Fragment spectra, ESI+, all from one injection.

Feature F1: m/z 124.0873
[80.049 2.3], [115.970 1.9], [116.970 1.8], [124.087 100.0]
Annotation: The ion is C6H10N3+. This scan alone may not settle the call. Observed at 8.0 min.

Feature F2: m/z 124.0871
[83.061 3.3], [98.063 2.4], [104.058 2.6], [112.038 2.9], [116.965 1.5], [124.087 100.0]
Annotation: Ion formula probably C6H10N3+. Observed at 8.0 min.

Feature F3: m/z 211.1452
[86.096 18.8] C5H12N+, [93.066 5.3] C2H9N2O2+, [98.059 4.3] C5H8NO+, [128.071 2.6] C6H10NO2+, [136.041 3.5], [154.069 3.8], [164.056 3.8], [167.159 5.4], [168.116 3.4], [183.149 9.4] C10H19N2O+,
[193.114 2.6], [211.144 100.0] C11H19N2O2+ (precursor)
Annotation: Ion C11H19N2O2+, likely [M+H]+ of C11H18N2O2; structure open. Likely class: Carboxylic acids and derivatives. Observed at 8.1 min.
Chance of each structure for C11H18N2O2 [M+H]+: Cyclo(proline-leucine), CC(C)CC1NC(=O)C2CCCN2C1=O 0.19 | CCCCC1NC(=O)C2CCCN2C1=O 0.03 | something else 0.78

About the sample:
Study organism: Homo sapiens
Instrument: maXis
Preparation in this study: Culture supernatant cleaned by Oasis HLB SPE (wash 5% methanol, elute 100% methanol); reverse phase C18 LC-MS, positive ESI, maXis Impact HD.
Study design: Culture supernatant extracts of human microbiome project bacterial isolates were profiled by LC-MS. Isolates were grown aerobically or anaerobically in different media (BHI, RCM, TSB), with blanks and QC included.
Material: culture supernatant
Strain: Bacteroides sp. 2 1 16
Method: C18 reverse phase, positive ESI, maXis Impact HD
Medium: tryptic soy broth
Extract: SPE, 100% methanol elution
Setting: anaerobic
Project: HMP cultures full set
